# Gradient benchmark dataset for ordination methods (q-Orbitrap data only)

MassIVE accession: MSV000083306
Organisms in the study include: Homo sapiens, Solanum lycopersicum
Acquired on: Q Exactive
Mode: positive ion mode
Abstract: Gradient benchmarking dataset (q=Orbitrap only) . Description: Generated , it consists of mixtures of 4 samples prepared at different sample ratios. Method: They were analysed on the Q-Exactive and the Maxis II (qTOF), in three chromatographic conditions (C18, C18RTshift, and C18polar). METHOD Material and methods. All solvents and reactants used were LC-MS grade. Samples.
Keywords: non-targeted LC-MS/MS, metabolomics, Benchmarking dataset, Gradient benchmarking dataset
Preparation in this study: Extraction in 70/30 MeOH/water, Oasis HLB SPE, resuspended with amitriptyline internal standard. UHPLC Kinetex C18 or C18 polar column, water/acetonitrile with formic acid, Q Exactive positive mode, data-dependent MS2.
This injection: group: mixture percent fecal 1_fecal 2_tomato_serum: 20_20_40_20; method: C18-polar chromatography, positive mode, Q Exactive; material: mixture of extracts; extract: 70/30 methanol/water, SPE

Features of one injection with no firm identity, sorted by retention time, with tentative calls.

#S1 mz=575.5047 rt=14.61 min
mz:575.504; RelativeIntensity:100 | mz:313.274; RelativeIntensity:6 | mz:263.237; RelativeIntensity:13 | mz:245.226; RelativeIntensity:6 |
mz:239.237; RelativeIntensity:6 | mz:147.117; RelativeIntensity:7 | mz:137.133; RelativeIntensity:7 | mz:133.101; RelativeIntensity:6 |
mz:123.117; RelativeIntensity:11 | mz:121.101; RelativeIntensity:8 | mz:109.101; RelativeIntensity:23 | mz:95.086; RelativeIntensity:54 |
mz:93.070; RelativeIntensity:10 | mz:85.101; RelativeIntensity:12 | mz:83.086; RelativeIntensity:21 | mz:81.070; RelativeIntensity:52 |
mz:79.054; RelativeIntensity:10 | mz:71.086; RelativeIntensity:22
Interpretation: Tentative composition C37H67O4+. A better scan would help confirm this. (p = 0.81).
Annotated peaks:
- 575.504 precursor
- 313.274 C19H37O3+
- 263.237 C18H31O+
- 245.226 C18H29+
- 239.237 C16H31O+
- 147.117 C11H15+
- 137.133 C10H17+
- 133.101 C10H13+
- 123.117 C9H15+
- 109.101 C8H13+
- 95.086 C7H11+
- 93.070 C7H9+
- 85.101 C6H13+
- 83.086 C6H11+
- 81.070 C6H9+
- 79.054 C6H7+
- 71.086 C5H11+

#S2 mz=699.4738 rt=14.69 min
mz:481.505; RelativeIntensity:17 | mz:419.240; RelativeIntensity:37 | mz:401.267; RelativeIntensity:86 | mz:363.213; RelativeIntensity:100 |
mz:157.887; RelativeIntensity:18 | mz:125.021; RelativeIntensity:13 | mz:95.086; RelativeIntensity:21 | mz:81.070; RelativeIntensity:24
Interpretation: By mass alone: 95.086 C7H11+, 81.070 C6H9+.

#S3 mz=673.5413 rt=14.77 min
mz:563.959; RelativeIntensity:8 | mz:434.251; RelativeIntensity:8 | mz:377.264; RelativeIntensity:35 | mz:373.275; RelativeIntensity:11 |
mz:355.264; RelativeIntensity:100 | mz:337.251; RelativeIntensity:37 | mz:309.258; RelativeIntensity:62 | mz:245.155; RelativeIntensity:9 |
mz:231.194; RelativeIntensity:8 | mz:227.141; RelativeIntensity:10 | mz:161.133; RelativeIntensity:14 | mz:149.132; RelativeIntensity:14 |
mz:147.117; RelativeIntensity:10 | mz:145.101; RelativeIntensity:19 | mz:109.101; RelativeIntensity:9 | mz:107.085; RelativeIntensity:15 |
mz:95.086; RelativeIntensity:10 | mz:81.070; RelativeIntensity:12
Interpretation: C42H73O6+; most likely C42H72O6 as [M+H]+. No structure assigned. Likely class: Steroids and steroid derivatives. (p = 0.73).
Possible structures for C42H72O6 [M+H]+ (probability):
- CCCCCCC(O)CCCCCCCCCCC(=O)OC1CCC2(C)C(CCC3C2CC(=O)C2(C)C(C(C)CCC(=O)O)CCC32)C1 (in silico) 9%
- CCCCCCCCC=CCCCCCCCC(=O)OC1CCC2(C)C(C1)CC(O)C1C2CC(O)C2(C)C(C(C)CCC(=O)O)CCC12 3%
- something else 88%
Annotated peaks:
- 373.275 C24H37O3+
- 355.264 C24H35O2+
- 337.251 C24H33O+
- 309.258 C23H33+
- 161.133 C12H17+
- 149.132 C11H17+
- 147.117 C11H15+
- 145.101 C11H13+
- 109.101 C8H13+
- 107.085 C8H11+
- 95.086 C7H11+
- 81.070 C6H9+

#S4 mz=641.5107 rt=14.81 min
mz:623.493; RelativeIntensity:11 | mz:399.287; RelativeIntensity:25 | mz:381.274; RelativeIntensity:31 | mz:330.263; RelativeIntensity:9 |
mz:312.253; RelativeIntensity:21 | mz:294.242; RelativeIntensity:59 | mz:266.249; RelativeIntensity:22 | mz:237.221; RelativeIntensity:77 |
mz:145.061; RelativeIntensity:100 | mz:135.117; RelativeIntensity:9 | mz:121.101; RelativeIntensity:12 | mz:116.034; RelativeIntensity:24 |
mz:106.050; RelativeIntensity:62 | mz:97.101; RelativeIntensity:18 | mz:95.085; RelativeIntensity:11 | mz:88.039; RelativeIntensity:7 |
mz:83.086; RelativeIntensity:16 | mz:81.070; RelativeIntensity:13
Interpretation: C36H69N2O7+; most likely C36H68N2O7 as [M+H]+. No structure assigned. (p = 0.98).
Possible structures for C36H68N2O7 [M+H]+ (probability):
- CC(C)CCCCCCCCCCCC(=O)OC(CCCCCCCCCCC(C)C)CC(=O)NCC(=O)NC(CO)C(=O)O 10%
- Topostin D (D640), CCCCCCCCCCCCCC(CC(=O)NCC(=O)NC(CO)C(=O)O)OC(=O)CCCCCCCCCCCC(C)C 8%
- something else 82%
Annotated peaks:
- 381.274 C21H37N2O4+
- 312.253 C18H34NO3+
- 294.242 C18H32NO2+
- 266.249 C17H32NO+
- 237.221 C16H29O+
- 145.061 C5H9N2O3+
- 116.034 C4H6NO3+
- 106.050 C3H8NO3+
- 97.101 C7H13+
- 95.085 C7H11+
- 88.039 C3H6NO2+
- 83.086 C6H11+
- 81.070 C6H9+

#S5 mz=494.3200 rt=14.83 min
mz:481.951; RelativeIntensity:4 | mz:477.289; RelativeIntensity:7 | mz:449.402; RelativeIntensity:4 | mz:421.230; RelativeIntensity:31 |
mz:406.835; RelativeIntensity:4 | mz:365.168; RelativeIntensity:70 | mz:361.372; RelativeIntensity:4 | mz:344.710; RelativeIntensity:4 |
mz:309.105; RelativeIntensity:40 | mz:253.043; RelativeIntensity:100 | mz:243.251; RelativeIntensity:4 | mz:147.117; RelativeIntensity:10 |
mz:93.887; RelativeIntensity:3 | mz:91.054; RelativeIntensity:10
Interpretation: Ranked ion formulas (unconfirmed): C30H44N3OS+ 0.16. By mass alone: 147.117 C11H15+, 91.054 C7H7+.

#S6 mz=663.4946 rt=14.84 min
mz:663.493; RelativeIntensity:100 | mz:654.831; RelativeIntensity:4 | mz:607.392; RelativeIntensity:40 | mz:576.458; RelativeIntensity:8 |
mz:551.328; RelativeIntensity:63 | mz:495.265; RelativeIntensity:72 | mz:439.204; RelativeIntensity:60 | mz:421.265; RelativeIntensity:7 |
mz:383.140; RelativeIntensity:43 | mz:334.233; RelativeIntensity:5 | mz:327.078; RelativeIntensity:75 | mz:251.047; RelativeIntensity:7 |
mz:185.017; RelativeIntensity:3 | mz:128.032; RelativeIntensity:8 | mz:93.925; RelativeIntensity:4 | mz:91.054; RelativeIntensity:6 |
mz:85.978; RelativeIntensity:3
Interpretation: Tentative composition C36H68N2NaO7+. Another ion of the same compound would help confirm this. Much of the strong signal is not assigned to this ion.

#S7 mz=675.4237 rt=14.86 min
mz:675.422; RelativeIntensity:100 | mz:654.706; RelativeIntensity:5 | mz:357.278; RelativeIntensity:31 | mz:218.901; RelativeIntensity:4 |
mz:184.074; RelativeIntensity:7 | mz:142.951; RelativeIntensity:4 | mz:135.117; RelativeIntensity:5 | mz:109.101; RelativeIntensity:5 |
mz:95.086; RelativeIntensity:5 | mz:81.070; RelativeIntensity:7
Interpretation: By mass alone: 95.086 C7H11+, 81.070 C6H9+.

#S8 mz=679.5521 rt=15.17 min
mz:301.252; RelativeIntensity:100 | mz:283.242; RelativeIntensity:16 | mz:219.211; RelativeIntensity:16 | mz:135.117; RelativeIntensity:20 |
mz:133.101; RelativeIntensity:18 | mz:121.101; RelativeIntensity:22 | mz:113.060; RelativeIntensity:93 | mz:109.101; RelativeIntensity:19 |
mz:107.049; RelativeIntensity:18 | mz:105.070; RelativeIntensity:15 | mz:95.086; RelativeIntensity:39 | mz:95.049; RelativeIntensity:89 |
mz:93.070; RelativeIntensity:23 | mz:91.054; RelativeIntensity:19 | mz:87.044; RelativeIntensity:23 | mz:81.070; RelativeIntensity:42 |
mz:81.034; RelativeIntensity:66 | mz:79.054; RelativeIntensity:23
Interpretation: Ranked ion formulas (unconfirmed): C41H75O7+ 0.66. The first would be C41H74O7 as [M+H]+. Under C41H75O7+: fragment formulas: 301.252 C21H33O+, 283.242 C21H31+, 219.211 C16H27+, 133.101 C10H13+, 113.060 C6H9O2+, 109.101 C8H13+, 107.049 C7H7O+, 105.070 C8H9+, 95.086 C7H11+, 95.049 C6H7O+, 93.070 C7H9+, 91.054 C7H7+, 87.044 C4H7O2+, 81.070 C6H9+, 81.034 C5H5O+, 79.054 C6H7+.

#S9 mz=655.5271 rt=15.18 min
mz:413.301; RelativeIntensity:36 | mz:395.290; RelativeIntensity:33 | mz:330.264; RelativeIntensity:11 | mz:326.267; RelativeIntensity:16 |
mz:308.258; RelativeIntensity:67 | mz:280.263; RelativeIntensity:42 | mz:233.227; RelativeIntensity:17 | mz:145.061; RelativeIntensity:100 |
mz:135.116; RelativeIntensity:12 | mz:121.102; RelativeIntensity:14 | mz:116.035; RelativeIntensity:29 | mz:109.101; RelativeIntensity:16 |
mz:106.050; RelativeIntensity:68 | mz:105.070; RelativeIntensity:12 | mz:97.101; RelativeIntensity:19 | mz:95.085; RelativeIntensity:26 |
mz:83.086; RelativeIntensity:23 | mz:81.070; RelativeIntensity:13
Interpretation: C37H71N2O7+; most likely C37H70N2O7 as [M+H]+. No structure assigned. (p = 0.98).
Possible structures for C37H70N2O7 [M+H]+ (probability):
- CC(C)CCCCCCCCCCCC(=O)OC(CCCCCCCCCCCC(C)C)CC(=O)NCC(=O)NC(CO)C(=O)O 30%
- NAGlySer 15:0/17:0, CCCCCCCCCCCCCCC(=O)OC(CCCCCCCC)CCCCCCCC(=O)NCC(=O)NC(CO)C(=O)O 3%
- something else 67%
Annotated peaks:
- 413.301 C22H41N2O5+
- 395.290 C22H39N2O4+
- 330.264 C18H36NO4+
- 308.258 C19H34NO2+
- 280.263 C18H34NO+
- 233.227 C17H29+
- 145.061 C5H9N2O3+
- 116.035 C4H6NO3+
- 109.101 C8H13+
- 106.050 C3H8NO3+
- 105.070 C8H9+
- 97.101 C7H13+
- 95.085 C7H11+
- 83.086 C6H11+
- 81.070 C6H9+

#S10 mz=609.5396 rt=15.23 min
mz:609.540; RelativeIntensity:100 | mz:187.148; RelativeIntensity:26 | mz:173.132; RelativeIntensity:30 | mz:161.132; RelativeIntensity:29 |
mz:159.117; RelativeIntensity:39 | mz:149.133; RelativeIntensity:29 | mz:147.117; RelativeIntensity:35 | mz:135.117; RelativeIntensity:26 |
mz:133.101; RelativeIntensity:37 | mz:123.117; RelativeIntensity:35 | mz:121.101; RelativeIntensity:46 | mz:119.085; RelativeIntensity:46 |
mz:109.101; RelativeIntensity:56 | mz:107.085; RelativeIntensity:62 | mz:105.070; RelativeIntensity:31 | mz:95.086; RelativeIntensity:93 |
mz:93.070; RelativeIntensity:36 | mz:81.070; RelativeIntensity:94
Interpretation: Ranked ion formulas (unconfirmed): C45H69+ 0.81. Under C45H69+: assigned ions: 187.148 C14H19+, 173.132 C13H17+, 161.132 C12H17+, 159.117 C12H15+, 149.133 C11H17+, 147.117 C11H15+, 133.101 C10H13+, 123.117 C9H15+, 119.085 C9H11+, 109.101 C8H13+, 107.085 C8H11+, 105.070 C8H9+, 95.086 C7H11+, 93.070 C7H9+, 81.070 C6H9+.

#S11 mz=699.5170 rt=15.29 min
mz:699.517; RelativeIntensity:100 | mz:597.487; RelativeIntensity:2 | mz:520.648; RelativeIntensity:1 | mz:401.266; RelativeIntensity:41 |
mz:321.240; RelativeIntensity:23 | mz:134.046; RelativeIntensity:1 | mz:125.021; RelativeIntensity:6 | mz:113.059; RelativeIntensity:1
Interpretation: Tentative composition C41H72NaO7+. A better scan would help confirm this. (p = 0.75).
Annotated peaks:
- 699.517 precursor
- 401.266 C23H38NaO4+
- 321.240 C18H34NaO3+
- 125.021 C4H6NaO3+

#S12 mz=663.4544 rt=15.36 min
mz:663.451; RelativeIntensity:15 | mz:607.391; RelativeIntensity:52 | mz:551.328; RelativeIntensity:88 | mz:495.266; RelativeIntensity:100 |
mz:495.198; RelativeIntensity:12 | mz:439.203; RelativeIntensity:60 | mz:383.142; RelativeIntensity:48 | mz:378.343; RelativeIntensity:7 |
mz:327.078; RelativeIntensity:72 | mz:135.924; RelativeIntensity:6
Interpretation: Ranked ion formulas (unconfirmed): C42H64O4P+ 0.52. The first would be C42H63O4P as [M+H]+. Under C42H64O4P+: main product ions: 607.391 C38H56O4P+, 551.328 C34H48O4P+, 495.266 C30H40O4P+, 439.203 C26H32O4P+, 383.142 C22H24O4P+, 327.078 C18H16O4P+. Mass differences fit C4H8 to 607.391.

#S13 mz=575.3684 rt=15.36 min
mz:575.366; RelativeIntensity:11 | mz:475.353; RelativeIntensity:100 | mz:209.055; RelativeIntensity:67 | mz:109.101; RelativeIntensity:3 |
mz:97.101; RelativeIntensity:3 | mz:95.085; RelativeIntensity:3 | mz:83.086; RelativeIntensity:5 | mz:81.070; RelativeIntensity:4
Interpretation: Ranked ion formulas (unconfirmed): C28H57NaO8P+ 0.64; C32H51N2O7+ 0.26. The first would be C28H57O8P as [M+Na]+. Under C28H57NaO8P+: fragments: 475.353 C24H53NaO5P+, 209.055 C5H15NaO5P+, 83.086 C6H11+, 81.070 C6H9+.

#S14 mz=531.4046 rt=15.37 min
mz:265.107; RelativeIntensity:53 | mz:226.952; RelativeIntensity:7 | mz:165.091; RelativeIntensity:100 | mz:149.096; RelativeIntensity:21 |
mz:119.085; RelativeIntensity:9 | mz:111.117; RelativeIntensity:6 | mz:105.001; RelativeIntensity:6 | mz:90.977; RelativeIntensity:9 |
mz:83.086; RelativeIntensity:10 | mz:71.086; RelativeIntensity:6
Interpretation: [M+H]+ of C33H54O5; a weak lead is Cc1c(C)c(OC(=O)CCC(=O)O)c(C)c2c1CCC(C)(CCCC(C)CCCC(C)CCCC(C)C)O2 or something close to it. Likely class: Prenol lipids. (p = 0.53).
Possible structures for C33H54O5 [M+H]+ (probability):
- vitamin e succinate, Cc1c(C)c2c(c(C)c1OC(=O)CCC(=O)O)CCC(C)(CCCC(C)CCCC(C)CCCC(C)C)O2 30%
- Cc1c(C)c(OC(=O)CCC(=O)O)c(C)c2c1CCC(C)(CCCC(C)CCCC(C)CCCC(C)C)O2 14%
- C=CC(O)OC(=O)Oc1c(C)c(C)c2c(c1C)CCC(C)(CCCC(C)CCCC(C)CCCC(C)C)O2 8%
- COC(=O)CC(=O)Oc1c(C)c(C)c2c(c1C)CCC(C)(CCCC(C)CCCC(C)CCCC(C)C)O2 7%
- something else 41%
Annotated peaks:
- 265.107 C14H17O5+
- 165.091 C10H13O2+
- 149.096 C10H13O+
- 119.085 C9H11+
- 111.117 C8H15+
- 83.086 C6H11+
- 71.086 C5H11+

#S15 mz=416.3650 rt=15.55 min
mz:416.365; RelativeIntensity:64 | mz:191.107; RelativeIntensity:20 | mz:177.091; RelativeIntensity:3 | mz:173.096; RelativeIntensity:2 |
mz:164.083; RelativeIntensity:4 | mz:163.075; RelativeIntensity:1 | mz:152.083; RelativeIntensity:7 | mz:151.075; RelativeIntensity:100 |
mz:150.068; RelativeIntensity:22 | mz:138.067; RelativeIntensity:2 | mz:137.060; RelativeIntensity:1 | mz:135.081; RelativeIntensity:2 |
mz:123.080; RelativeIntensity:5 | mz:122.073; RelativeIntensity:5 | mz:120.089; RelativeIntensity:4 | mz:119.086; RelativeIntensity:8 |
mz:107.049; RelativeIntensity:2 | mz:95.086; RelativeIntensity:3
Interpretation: By mass alone: 151.075 C9H11O2+, 123.080 C8H11O+, 119.086 C9H11+.

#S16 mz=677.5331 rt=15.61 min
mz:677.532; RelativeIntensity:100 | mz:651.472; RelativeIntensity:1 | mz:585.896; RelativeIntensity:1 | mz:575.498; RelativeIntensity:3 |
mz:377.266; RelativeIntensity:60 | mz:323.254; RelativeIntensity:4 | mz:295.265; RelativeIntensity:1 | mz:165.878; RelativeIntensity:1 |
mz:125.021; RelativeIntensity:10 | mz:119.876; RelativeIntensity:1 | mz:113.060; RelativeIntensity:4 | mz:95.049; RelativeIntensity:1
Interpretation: Tentative composition C39H74NaO7+. Another ion of the same compound would help confirm this. (p = 0.63).
Annotated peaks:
- 677.532 precursor
- 377.266 C21H38NaO4+
- 125.021 C4H6NaO3+
- 113.060 C6H9O2+

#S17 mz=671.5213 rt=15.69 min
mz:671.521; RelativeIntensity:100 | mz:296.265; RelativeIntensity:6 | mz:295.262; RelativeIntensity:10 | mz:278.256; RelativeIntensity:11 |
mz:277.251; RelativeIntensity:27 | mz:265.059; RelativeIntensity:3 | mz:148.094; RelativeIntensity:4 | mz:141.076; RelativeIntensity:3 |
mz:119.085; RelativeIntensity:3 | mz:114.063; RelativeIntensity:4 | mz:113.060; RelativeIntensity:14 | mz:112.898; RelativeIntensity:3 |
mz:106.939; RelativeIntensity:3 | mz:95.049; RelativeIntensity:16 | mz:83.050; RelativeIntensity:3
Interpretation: By mass alone: 119.085 C9H11+, 113.060 C6H9O2+, 95.049 C6H7O+, 83.050 C5H7O+.

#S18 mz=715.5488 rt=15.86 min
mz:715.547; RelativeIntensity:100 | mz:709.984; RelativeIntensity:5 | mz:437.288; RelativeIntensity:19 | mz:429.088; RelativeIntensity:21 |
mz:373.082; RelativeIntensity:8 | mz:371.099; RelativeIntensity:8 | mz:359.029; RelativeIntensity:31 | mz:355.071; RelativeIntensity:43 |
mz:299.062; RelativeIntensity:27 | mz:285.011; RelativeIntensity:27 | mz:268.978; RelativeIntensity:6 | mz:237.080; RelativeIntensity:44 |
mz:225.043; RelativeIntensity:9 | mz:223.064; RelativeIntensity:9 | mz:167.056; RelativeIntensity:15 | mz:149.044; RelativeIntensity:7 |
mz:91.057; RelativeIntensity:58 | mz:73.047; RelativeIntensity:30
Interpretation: Reads as siloxane background ion. (p = 0.95)

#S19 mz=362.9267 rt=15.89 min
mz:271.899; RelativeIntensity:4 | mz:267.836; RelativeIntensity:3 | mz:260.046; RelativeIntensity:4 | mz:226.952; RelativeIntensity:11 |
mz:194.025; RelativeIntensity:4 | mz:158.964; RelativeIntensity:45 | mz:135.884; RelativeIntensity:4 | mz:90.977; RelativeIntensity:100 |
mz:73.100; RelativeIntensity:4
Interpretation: Reads as salt cluster ion (C5H5O10Na6+). (p = 0.94)

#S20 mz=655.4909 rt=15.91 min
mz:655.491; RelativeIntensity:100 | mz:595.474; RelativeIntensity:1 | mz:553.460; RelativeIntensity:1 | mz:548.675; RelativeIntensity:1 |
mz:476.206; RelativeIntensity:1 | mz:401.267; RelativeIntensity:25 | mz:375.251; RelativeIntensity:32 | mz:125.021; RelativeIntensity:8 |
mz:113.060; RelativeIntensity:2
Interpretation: Ranked ion formulas (unconfirmed): C39H68NaO6+ 0.27. By mass alone: 113.060 C6H9O2+.

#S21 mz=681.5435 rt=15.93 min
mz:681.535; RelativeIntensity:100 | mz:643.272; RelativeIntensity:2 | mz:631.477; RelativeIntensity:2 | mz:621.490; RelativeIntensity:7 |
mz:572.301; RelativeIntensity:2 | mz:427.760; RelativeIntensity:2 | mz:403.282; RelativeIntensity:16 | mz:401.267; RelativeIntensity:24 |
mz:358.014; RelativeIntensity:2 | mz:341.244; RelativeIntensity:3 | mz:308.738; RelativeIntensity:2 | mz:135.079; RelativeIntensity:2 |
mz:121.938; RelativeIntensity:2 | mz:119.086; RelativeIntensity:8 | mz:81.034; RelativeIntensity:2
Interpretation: By mass alone: 119.086 C9H11+, 81.034 C5H5O+.

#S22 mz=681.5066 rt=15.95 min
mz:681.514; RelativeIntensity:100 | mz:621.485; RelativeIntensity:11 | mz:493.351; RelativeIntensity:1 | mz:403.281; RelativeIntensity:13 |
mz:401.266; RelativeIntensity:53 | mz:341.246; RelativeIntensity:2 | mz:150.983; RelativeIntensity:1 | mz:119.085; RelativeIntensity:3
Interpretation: Ranked ion formulas (unconfirmed): C41H70NaO6+ 0.25. Mass differences fit C2H4O2 to 621.485. By mass alone: 119.085 C9H11+.

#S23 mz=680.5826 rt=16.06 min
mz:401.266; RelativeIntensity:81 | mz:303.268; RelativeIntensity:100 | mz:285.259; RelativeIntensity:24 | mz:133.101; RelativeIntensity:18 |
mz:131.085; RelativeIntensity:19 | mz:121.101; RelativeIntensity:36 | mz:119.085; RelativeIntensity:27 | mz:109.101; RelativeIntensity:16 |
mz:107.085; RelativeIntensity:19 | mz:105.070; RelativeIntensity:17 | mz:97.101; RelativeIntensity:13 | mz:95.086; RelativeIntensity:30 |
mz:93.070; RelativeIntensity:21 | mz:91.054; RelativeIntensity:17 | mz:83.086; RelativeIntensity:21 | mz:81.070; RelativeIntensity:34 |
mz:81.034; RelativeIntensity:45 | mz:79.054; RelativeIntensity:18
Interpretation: By mass alone: 133.101 C10H13+, 131.085 C10H11+, 119.085 C9H11+, 109.101 C8H13+, 107.085 C8H11+, 105.070 C8H9+, 97.101 C7H13+, 95.086 C7H11+, 93.070 C7H9+, 91.054 C7H7+, 83.086 C6H11+, 81.070 C6H9+, 81.034 C5H5O+, 79.054 C6H7+.

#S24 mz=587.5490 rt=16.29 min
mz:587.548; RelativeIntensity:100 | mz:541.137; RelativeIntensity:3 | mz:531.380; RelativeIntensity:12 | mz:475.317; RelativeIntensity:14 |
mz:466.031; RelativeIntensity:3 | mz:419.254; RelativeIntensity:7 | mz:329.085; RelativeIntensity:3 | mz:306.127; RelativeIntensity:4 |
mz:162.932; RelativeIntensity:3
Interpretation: Tentative composition C36H72N2NaO2+. Another ion of the same compound would help confirm this.

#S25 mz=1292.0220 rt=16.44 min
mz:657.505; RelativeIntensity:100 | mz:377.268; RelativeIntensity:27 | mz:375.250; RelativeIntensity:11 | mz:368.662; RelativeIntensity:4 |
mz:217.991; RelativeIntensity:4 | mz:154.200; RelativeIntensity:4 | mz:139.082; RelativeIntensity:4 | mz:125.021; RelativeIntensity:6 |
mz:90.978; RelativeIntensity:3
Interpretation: Tentative composition C78H140NaO12+. Another ion of the same compound would help confirm this. Much of the strong signal is not assigned to this ion.
